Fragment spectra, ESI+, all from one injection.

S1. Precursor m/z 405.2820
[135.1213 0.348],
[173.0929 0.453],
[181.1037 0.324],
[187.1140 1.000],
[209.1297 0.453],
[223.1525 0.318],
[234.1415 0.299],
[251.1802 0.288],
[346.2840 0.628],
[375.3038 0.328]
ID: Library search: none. No confident formula. Retention time: 447 s.

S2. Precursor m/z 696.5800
[262.2539 0.390] [C18H32N+],
[263.2571 0.047],
[280.2627 0.053],
[460.3648 0.087] [C25H50NO6+],
[516.4796 0.171] [C34H62NO2+],
[517.4811 0.089],
[518.4947 0.068] [C34H64NO2+],
[534.4911 0.042] [C34H64NO3+],
[655.4574 0.071],
[696.5753 1.000] [precursor]
ID: Tentative composition C41H78NO7+. (p = 0.73). Retention time: 452 s.

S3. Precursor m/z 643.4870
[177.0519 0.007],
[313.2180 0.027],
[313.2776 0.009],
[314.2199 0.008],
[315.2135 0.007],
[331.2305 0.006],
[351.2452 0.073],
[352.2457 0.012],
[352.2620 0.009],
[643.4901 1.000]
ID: Tentative composition C40H65O6+. What was isolated is the M+2 isotope of that ion. Retention time: 453 s.

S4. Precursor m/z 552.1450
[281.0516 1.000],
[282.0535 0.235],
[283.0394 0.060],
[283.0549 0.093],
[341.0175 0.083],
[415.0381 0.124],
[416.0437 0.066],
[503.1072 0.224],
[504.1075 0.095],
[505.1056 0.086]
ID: Reads as siloxane background ion. (p = 0.95). Retention time: 455 s.

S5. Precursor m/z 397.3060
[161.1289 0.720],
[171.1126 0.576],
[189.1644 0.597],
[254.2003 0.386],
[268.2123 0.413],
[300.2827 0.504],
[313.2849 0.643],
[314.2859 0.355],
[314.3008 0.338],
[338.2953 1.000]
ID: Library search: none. No confident formula. Small ions: 161.1289 C7H17N2O2+. Retention time: 462 s.

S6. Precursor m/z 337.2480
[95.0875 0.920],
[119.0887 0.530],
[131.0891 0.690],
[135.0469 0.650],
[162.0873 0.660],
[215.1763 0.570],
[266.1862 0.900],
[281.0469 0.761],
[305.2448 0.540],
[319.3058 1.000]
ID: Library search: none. No confident formula. Retention time: 465 s.

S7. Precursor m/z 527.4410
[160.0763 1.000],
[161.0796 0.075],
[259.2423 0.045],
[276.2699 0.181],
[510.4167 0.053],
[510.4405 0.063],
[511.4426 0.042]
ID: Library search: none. Candidate ion formulas, none certain: C30H59N2O5+ (score 0.70, explains 76%). If C30H59N2O5+: fragment formulas: 510.4167 C30H56NO5+, 276.2699 C19H34N+, 259.2423 C19H31+, 160.0763 C10H10NO+. Retention time: 466 s.

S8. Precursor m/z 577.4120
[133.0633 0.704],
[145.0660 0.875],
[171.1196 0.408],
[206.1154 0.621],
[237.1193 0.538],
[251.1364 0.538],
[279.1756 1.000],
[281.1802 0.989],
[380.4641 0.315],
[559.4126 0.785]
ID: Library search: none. No confident formula. Retention time: 467 s.

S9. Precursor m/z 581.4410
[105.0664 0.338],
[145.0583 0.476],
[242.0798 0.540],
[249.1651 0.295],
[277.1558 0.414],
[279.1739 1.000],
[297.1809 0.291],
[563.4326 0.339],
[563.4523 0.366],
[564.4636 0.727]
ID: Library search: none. No confident formula. Small ions: 105.0664 C3H9N2O2+. Retention time: 469 s.

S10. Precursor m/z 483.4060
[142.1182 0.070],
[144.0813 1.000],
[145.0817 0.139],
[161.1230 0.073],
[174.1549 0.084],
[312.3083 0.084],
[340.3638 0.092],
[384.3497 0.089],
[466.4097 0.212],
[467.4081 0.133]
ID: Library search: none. No confident formula. Small ions: 144.0813 C10H10N+. Retention time: 470 s.

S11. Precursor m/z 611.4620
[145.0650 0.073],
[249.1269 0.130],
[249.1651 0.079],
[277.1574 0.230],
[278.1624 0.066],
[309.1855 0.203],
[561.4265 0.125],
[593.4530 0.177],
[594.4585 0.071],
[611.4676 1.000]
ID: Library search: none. Candidate ion formulas, none certain: C32H64N2NaO7+ (score 0.13, explains 92%). Losses from the precursor: H2O to 593.4530. Retention time: 470 s.

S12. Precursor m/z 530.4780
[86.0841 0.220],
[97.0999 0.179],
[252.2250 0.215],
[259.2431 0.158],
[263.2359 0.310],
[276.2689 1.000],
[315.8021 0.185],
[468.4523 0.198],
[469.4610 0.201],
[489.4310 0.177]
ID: Tentative composition C31H64NO5+. Retention time: 471 s.

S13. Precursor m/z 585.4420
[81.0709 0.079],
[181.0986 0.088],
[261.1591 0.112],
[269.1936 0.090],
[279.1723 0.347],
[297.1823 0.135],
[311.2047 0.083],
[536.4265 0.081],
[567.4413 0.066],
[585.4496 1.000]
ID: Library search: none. No confident formula. Retention time: 471 s.

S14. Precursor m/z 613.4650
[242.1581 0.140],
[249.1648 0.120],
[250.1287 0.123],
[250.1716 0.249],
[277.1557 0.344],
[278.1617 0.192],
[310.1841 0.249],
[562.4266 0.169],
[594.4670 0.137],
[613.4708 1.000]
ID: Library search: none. No confident formula. Retention time: 472 s.

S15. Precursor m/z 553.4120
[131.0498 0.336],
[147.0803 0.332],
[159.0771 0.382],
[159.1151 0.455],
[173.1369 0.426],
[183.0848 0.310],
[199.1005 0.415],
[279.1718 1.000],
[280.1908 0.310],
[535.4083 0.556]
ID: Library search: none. No confident formula. Small ions: 159.0771 C6H11N2O3+. Retention time: 472 s.

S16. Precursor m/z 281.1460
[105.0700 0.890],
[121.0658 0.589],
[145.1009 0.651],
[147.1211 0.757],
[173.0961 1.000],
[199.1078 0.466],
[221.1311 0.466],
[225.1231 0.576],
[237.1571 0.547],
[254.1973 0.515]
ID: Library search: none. No confident formula. Losses from the precursor: CO2 to 237.1571. Retention time: 473 s.

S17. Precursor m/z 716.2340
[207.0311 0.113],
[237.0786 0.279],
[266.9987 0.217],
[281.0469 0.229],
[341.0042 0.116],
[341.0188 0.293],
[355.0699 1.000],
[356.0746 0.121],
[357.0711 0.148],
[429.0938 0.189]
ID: Reads as siloxane background ion. (p = 0.95). Retention time: 475 s.

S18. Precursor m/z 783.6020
[86.0970 0.099] [C5H12N+],
[184.0733 1.000] [C5H15NO4P+],
[185.0783 0.064],
[663.4429 0.040],
[697.5369 0.265],
[698.5405 0.134],
[710.5638 0.045]
ID: Likely formula C44H83N2O7P ([M+H]+, ion C44H84N2O7P+). (p = 0.82). Retention time: 476 s.

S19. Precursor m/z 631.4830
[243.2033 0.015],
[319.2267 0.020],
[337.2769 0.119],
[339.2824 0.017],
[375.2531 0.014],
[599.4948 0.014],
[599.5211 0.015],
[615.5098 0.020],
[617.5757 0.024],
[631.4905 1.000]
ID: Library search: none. No confident formula. Retention time: 481 s.

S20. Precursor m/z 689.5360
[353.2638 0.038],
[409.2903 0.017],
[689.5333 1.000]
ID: Tentative composition C40H74NaO7+. This scan alone may not settle the call. Retention time: 484 s.

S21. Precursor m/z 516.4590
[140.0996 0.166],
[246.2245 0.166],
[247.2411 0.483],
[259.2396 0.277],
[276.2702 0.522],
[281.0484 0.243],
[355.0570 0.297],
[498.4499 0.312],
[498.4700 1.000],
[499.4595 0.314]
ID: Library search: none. No confident formula. Losses from the precursor: H2O to 498.4499. Retention time: 486 s.

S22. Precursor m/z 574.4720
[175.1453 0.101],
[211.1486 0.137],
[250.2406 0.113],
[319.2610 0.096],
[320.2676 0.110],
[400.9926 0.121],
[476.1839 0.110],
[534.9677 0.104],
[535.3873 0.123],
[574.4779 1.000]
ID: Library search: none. No confident formula. Retention time: 486 s.

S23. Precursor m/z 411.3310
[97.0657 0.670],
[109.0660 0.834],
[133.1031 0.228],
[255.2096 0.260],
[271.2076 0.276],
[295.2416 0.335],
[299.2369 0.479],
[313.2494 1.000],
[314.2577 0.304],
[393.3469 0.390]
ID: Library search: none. No confident formula. Small ions: 97.0657 C6H9O+. Retention time: 488 s.

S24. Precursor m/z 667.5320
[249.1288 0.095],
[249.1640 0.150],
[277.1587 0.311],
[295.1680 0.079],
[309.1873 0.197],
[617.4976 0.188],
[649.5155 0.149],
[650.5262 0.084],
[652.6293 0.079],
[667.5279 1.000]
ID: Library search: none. No confident formula. Retention time: 489 s.

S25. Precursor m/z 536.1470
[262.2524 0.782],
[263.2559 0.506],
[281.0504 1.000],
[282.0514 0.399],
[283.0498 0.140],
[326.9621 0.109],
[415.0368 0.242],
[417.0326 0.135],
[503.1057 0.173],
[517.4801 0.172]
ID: Reads as siloxane background ion. (p = 0.95). Retention time: 494 s.

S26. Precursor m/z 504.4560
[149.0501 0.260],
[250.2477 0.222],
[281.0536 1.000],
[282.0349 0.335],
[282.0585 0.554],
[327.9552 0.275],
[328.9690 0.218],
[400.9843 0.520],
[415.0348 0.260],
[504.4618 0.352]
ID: Reads as siloxane background ion. This scan alone may not settle the call. (p = 0.93). Retention time: 495 s.

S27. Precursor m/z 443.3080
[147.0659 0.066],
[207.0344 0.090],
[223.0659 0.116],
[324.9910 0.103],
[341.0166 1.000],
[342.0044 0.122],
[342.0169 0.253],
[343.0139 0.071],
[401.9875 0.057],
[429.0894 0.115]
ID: Reads as siloxane background ion. (p = 0.95). Retention time: 497 s.

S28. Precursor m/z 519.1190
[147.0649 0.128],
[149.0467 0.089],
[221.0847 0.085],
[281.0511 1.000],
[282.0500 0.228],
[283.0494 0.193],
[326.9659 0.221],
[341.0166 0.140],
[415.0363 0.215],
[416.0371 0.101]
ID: Reads as siloxane background ion. (p = 0.95). Retention time: 498 s.

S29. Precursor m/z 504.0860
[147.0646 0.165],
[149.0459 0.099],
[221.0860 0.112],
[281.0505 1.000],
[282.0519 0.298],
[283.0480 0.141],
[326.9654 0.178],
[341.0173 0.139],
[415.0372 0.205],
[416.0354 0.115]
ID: Reads as siloxane background ion. (p = 0.95). Retention time: 501 s.

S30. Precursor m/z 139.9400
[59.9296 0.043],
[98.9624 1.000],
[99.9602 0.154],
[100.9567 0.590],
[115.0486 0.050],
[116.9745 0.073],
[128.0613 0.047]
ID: Reads as inorganic or metal-containing ion. (p = 0.80). Retention time: 507 s.

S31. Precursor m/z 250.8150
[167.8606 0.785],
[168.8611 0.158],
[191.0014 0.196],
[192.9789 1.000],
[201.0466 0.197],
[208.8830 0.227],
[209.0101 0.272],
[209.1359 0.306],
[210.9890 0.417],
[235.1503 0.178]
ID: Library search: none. No confident formula. Retention time: 508 s.

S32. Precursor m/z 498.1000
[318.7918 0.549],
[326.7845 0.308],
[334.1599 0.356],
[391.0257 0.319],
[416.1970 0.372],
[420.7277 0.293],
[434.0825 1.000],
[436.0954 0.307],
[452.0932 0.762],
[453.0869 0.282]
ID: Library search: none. No confident formula. Losses from the precursor: CH2O2 to 452.0932, CH2O2 + H2O to 434.0825. Retention time: 520 s.

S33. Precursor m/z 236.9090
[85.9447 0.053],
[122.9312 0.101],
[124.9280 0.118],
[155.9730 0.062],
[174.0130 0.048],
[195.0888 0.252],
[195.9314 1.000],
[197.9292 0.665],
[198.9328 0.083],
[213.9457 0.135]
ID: Reads as inorganic or metal-containing ion. (p = 0.65). Retention time: 523 s.

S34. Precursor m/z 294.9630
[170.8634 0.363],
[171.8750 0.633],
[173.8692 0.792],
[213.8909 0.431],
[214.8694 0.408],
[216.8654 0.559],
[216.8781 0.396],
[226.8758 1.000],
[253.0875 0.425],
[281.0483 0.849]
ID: Reads as inorganic or metal-containing ion. (p = 0.65). Retention time: 525 s.

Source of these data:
Instrument: Xevo TQ MS
This injection: run type: pooled QC
Title: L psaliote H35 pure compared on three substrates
